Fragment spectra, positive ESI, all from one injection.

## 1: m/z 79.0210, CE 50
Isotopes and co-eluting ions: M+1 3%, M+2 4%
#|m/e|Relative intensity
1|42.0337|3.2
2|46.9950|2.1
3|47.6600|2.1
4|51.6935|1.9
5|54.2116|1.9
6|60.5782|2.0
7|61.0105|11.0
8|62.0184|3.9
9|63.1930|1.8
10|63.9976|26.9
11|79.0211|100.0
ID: Likely Dimethyl sulfoxide, C[S+](C)[O-] (C2H6OS, [M+H]+). Retention 318 s.
Peak formulas, by exact mass: 46.9950: CH3S+ loss of CH4O; 61.0105: C2H5S+ loss of H2O; 79.0211: C2H7OS+ precursor
Possible structures for C2H6OS [M+H]+ (probability): Dimethyl sulfoxide, C[S+](C)[O-] 90%; other 10%

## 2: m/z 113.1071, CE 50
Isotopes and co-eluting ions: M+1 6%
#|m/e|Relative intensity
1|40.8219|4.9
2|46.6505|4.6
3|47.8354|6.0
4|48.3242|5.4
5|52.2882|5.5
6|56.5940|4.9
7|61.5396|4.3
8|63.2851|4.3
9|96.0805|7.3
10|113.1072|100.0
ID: Composition C6H13N2+; not identified further. This scan alone may not settle the call. Retention 317 s.

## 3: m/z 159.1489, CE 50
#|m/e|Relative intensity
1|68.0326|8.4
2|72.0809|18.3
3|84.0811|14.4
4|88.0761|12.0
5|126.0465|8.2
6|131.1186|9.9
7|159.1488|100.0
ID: C8H19N2O+; most likely C8H18N2O as [M+H]+. No structure assigned. Retention 317 s.
Peak formulas, by exact mass: 72.0809: C4H10N+ loss of C4H9NO; 84.0811: C5H10N+ loss of C3H9NO; 88.0761: C4H10NO+ loss of C4H9N; 131.1186: C6H15N2O+ loss of C2H4; 159.1488: C8H19N2O+ precursor
Possible structures for C8H18N2O [M+H]+ (probability): 2-(4-ethylpiperazin-1-yl)ethanol, CCN1CCN(CCO)CC1 36%; other 64%

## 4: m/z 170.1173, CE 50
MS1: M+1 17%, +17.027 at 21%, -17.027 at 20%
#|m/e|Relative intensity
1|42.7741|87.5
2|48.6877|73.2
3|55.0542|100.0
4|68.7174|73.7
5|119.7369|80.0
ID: Composition C9H16NO2+; not identified further. This scan alone may not settle the call. Some main peaks are unassigned, so the spectrum may be mixed. Retention 316 s.

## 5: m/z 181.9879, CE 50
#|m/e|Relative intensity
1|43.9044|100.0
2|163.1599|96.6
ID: Reads as inorganic or metal-containing ion. This scan alone may not settle the call. Retention 318 s.

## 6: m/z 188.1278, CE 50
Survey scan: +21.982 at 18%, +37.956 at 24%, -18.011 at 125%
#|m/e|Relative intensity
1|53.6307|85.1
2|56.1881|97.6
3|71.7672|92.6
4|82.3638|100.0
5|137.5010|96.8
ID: Composition C9H18NO3+; not identified further. This scan alone may not settle the call. Some main peaks are unassigned, so the spectrum may be mixed. Retention 318 s.

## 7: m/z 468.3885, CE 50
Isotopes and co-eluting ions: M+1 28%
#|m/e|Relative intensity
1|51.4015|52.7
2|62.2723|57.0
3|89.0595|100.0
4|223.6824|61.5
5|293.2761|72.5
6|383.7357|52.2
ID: Tentative composition C24H54NO7+. This scan alone may not settle the call. Some main peaks are unassigned, so the spectrum may be mixed. Retention 318 s.

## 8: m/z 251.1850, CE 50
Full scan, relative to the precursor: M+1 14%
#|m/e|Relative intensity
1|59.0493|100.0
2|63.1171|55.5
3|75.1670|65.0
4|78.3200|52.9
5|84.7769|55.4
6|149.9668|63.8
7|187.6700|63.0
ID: Composition C12H27O5+; not identified further. This scan alone may not settle the call. Some main peaks are unassigned, so the spectrum may be mixed. Retention 317 s.

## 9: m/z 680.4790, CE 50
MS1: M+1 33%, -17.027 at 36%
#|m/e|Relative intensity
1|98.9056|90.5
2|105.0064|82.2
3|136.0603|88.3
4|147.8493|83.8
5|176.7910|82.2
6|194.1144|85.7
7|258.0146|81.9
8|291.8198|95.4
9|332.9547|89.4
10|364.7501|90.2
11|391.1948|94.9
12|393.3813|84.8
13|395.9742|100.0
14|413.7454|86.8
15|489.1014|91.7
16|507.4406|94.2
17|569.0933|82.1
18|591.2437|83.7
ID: Tentative composition C42H67NO4P+. This ion alone may not settle the call. Some main peaks are unassigned, so the spectrum may be mixed. Retention 316 s.

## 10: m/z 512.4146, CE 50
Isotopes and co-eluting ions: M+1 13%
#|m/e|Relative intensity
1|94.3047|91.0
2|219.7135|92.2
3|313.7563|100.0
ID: Tentative composition C26H58NO8+. This scan alone may not settle the call. Some main peaks are unassigned, so the spectrum may be mixed. Retention 318 s.

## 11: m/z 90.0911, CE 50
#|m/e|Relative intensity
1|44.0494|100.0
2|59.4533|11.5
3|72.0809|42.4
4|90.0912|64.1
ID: C4H12NO+; most likely C4H11NO as [M+H]+. No structure assigned. The spectrum may be mixed. Retention 318 s.
Peak formulas, by exact mass: 44.0494: C2H6N+ loss of C2H6O; 72.0809: C4H10N+ loss of H2O; 90.0912: C4H12NO+ precursor
Possible structures for C4H11NO [M+H]+ (probability): 2-(ethylamino)ethanol, CCNCCO 27%; Dimethylethanolamine, CN(C)CCO 25%; 3-(methylamino)propan-1-ol, CNCCCO 5%; other 43%

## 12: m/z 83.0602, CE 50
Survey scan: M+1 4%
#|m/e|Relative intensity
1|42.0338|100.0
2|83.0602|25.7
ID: Composition C4H7N2+; not identified further. This scan alone may not settle the call. Retention 317 s.
Peak formulas, by exact mass: 42.0338: C2H4N+ loss of C2H3N; 83.0602: C4H7N2+ precursor

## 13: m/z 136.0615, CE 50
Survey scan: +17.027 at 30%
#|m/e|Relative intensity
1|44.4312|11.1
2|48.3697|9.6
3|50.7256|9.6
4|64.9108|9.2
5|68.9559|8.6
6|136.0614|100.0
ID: Composition C5H6N5+; not identified further. This scan alone may not settle the call. Retention 316 s.

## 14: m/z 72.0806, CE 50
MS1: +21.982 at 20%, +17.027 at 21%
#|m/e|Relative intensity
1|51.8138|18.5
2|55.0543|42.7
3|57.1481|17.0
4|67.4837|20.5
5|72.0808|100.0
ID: Composition C4H10N+; not identified further. This scan alone may not settle the call. Retention 316 s.

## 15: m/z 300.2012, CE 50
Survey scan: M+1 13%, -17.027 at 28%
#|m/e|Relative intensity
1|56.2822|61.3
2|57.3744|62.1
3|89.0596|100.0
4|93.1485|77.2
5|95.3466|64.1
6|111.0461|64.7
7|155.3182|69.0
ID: Composition C12H30NO7+; not identified further. This ion alone may not settle the call. Some main peaks are unassigned, so the spectrum may be mixed. Retention 316 s.

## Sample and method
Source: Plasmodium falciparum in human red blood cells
MS platform: Thermo Orbitrap Exploris 240
Sample: material: red blood cells; strain: PfD7-GFP; time: 8 h; dose: 41 µM; health: infected; chromatography: HILIC; Atlantis Premier BEH Z-HILIC (100 x 2.1mm, 1.7um)
Title: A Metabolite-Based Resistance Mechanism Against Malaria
